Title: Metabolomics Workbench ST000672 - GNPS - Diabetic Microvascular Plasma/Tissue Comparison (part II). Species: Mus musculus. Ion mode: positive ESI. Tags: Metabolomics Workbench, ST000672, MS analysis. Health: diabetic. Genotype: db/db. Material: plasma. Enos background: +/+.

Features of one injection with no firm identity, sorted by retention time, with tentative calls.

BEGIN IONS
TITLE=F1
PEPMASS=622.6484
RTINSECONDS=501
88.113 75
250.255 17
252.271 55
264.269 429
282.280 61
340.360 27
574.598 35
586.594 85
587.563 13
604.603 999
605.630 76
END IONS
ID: Reads as inorganic or metal-containing ion. A better scan would help confirm this.

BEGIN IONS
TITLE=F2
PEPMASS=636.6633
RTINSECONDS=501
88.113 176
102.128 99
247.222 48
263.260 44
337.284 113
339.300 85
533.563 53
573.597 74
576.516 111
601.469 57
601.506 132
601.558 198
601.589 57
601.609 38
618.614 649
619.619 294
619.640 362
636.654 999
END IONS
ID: Reads as inorganic or metal-containing ion.

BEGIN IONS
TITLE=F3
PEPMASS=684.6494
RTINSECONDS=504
59.067 22
88.114 106
264.270 16 C18H34N+
266.993 12
281.037 13
282.281 72 C18H36NO+
294.278 13
300.297 13
339.286 20
341.013 12
341.035 13
355.078 12
430.084 18
648.631 53 C42H82NO3+ (loss of 2 H2O)
666.640 380 C42H84NO4+ (loss of H2O)
667.613 25
682.472 25
684.649 999 C42H86NO5+ precursor
END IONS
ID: Tentatively the lipid Cer 42:0;O4 (C42H85NO5, [M+H]+).

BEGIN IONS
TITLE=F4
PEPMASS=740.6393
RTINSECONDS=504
59.063 10
155.108 10
306.282 10
313.271 12
350.343 24 C23H44NO+
439.304 107
439.342 31 C26H47O5+
440.344 8
467.374 398 C28H51O5+
551.503 133 C35H67O4+
565.519 19 C36H69O4+
579.539 154 C37H71O4+
599.518 8
606.568 12
607.575 11
680.535 9
723.670 10
740.629 999
END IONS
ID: Likely formula C44H82O7 ([M+NH4]+, ion C44H86NO7+). A better scan would help confirm this.
Candidates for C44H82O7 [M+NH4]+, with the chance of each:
- CCCCCCCCCCCCCCCC(=O)OCC(COC(=O)CCCCCCCCCCCCCCC)OC(=O)CC(C)C(C)C(C)C=O: 11%
- other: 89%

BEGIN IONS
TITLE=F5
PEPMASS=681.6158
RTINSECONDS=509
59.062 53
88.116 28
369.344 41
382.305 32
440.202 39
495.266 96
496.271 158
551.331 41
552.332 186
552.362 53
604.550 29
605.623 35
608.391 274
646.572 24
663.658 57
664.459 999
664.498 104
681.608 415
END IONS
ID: Composition C41H81N2O5+; not identified further. This ion alone may not settle the call. Much of the strong signal is not assigned to this ion.

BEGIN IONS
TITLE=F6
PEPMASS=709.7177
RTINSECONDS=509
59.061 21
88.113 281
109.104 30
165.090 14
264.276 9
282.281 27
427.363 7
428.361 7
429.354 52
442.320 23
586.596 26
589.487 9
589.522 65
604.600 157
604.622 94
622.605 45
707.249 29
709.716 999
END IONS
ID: Small ions: 88.113 C5H14N+, 59.061 C2H7N2+. No formula scored well. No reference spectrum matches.

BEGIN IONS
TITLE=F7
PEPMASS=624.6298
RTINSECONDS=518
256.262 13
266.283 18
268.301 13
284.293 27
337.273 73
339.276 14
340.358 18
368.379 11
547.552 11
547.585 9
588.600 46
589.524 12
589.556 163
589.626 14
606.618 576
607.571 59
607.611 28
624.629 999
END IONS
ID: Formula candidates: C40H82NO3+, score 0.94. If right, neutral C40H81NO3, [M+H]+. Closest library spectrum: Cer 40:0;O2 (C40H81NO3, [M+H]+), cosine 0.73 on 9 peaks; too weak to name it.

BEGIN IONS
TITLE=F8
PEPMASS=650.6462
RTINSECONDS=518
88.114 78
102.130 17
184.078 10
263.250 14
264.269 65 C18H34N+
266.286 12
268.301 14
282.279 11
284.294 51
302.313 13
562.388 14
563.373 12
563.410 116
614.606 21
615.580 33
632.632 610 C42H82NO2+ (loss of H2O)
633.615 60
650.646 999 C42H84NO3+ precursor
END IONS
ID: Tentatively the lipid Cer 42:1;O2 (C42H83NO3, [M+H]+). A better scan would help confirm this.

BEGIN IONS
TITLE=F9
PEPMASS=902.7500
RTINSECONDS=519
184.070 55
293.210 216 C18H29O3+
573.489 132 C37H65O4+
575.504 579 C37H67O4+
577.524 50
589.482 48 C37H65O5+
603.462 271 C37H63O6+
605.475 680
611.463 98
613.485 55 C39H65O5+
629.476 999 C39H65O6+
631.493 215 C39H67O6+
814.626 134
815.694 56
851.714 232
867.710 265 C55H95O7+ (loss of H2O + NH3)
884.728 112
885.721 338 C55H97O8+ (loss of NH3)
END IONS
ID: Best ion formula, uncertain: C55H100NO8+.

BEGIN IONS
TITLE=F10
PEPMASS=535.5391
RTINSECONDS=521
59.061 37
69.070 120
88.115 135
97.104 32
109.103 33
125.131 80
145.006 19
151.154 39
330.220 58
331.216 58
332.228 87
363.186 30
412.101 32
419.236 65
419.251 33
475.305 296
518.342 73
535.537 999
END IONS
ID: Small ions: 69.070 C5H9+, 59.061 C2H7N2+. No formula scored well. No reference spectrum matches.

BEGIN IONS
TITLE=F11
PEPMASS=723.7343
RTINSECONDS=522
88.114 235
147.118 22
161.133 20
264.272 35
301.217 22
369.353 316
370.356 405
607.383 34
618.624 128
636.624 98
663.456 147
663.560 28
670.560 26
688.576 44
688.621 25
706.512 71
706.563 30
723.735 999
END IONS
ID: Small ions: 161.133 C12H17+, 147.118 C11H15+. No formula scored well. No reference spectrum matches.

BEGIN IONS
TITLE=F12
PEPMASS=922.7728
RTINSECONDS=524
277.218 12 C18H29O2+
491.377 25
493.389 18 C30H53O5+
517.426 10 C33H57O4+
577.518 185 C37H69O4+
587.471 16
589.485 93 C37H65O5+
605.469 19 C36H63NO6+•
615.497 120
631.489 18
649.498 10
747.611 35
747.638 14 C43H87O9+
837.681 59 C50H93O9+ (loss of C5H11N)
853.724 11
871.736 87
887.727 16
922.769 999 C55H104NO9+ precursor
END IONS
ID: Best ion formula, uncertain: C55H104NO9+.

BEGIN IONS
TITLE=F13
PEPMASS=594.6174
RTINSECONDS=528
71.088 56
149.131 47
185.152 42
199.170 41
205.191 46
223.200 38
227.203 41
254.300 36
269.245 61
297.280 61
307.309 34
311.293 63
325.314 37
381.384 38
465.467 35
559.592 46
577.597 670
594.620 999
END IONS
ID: Formula candidates: C39H80NO2+, score 0.18. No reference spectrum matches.

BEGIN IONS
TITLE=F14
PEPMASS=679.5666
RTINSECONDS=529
59.062 41
88.111 132
102.126 109
163.159 55
259.237 35
293.210 198
293.225 129
311.221 143 C18H31O4+
369.352 999 C27H45+
511.240 97
567.310 193
619.508 80 C42H67O3+ (loss of C3H8O)
662.434 55
662.702 83
679.572 711 C45H75O4+ precursor
END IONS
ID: Best ion formula, uncertain: C45H75O4+. This ion alone may not settle the call.

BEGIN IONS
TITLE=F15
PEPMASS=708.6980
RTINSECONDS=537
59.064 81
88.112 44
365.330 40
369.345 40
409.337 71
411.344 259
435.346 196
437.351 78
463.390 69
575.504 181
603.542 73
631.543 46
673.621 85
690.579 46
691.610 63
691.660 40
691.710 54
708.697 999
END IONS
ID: Small ions: 88.112 C5H14N+. No formula scored well. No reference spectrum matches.

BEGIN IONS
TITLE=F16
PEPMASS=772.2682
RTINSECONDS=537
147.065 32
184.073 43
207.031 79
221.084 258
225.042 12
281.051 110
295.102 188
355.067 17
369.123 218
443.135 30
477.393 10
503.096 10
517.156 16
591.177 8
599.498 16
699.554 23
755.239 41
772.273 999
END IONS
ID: Reads as siloxane background ion.

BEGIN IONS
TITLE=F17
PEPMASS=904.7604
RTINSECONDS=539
293.211 80 C18H29O3+
573.486 19 C37H65O4+
575.503 147 C37H67O4+
577.521 252 C37H69O4+
587.468 21 C37H63O5+
589.483 50 C37H65O5+
597.492 37
603.469 14
605.479 304 C37H65O6+
613.482 125
631.494 378 C39H67O6+
769.638 14
851.714 54 C55H95O6+ (loss of 2 H2O + NH3)
853.727 160
869.725 140 C55H97O7+ (loss of H2O + NH3)
886.751 36 C55H100NO7+ (loss of H2O)
887.735 73 C55H99O8+ (loss of NH3)
904.760 999 C55H102NO8+ precursor
END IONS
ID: Best ion formula, uncertain: C55H102NO8+.

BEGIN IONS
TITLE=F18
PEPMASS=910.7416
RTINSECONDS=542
277.216 11 C18H29O2+
575.506 16
591.500 16
595.480 19
597.487 36
599.505 94
601.518 14
611.470 29 C37H64NaO5+
613.485 167
615.503 34 C39H67O5+
637.485 12 C39H66NaO5+
822.637 12
824.648 28 C50H89NaO7+•
864.684 41
875.717 72
892.715 53
893.723 172 C55H98NaO7+ (loss of NH3)
910.731 999
END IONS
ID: Best ion formula, uncertain: C55H101NNaO7+. This ion alone may not settle the call.

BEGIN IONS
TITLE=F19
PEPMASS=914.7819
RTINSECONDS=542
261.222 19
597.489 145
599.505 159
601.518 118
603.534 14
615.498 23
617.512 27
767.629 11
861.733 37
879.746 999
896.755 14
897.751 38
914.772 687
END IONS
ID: Mass differences fit H2O + NH3 to 879.746. No formula scored well. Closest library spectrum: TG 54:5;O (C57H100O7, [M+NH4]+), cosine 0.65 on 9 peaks; too weak to name it.

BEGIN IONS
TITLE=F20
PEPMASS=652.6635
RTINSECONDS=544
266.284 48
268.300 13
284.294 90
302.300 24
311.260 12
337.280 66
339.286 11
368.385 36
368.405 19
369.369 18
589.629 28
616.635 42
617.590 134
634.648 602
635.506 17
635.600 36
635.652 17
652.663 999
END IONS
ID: Formula candidates: C42H86NO3+, score 0.40. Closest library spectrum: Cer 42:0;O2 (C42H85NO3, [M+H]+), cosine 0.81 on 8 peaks; too weak to name it.

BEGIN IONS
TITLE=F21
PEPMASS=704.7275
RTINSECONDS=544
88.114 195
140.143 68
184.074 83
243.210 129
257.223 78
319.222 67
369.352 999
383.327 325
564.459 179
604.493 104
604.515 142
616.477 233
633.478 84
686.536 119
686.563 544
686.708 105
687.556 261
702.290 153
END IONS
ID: Best ion formula, uncertain: C47H94NO2+.

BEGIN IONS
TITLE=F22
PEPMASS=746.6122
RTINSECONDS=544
102.128 66
135.116 25
149.132 23
161.133 42 C12H17+
184.074 51
229.197 23
243.211 33 C18H27+
259.245 25
327.250 23
367.331 24
369.352 765 C27H45+
473.343 24
695.564 29
695.599 33
711.570 34 C49H75O3+ (loss of H2O + NH3)
711.603 32
711.644 38
746.607 999 C49H80NO4+ precursor
END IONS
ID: Likely the lipid CE 22:6;O2 (C49H76O4, [M+NH4]+).

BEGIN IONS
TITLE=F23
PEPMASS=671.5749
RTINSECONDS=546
121.101 40 C9H13+
135.114 23
147.119 33
161.133 34 C12H17+
165.167 23
175.146 29
201.162 23
233.231 31
235.247 31
243.212 39 C18H27+
245.226 21
257.231 40
259.235 22
303.234 74 C20H31O2+
369.353 792 C27H45+
503.459 20
654.449 47
671.576 999 C47H75O2+ precursor
END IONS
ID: Likely the lipid CE 20:5 (C47H74O2, [M+H]+).

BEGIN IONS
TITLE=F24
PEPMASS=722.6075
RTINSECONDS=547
119.083 19
135.118 26
147.118 41 C11H15+
149.132 24
161.134 44 C12H17+
175.150 25
189.162 22
203.178 19
233.226 25
243.210 22
303.238 19
367.336 36
369.352 999 C27H45+
423.339 19
671.578 121
687.575 30
704.600 51 C47H78NO3+ (loss of H2O)
722.613 339 C47H80NO4+ precursor
END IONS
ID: Best ion formula, uncertain: C47H80NO4+.

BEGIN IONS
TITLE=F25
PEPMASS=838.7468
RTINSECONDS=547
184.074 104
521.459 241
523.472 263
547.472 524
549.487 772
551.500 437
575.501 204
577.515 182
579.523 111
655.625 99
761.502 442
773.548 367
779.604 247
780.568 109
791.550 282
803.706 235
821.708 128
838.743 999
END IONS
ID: Composition C51H100NO7+; not identified further. A better scan would help confirm this.
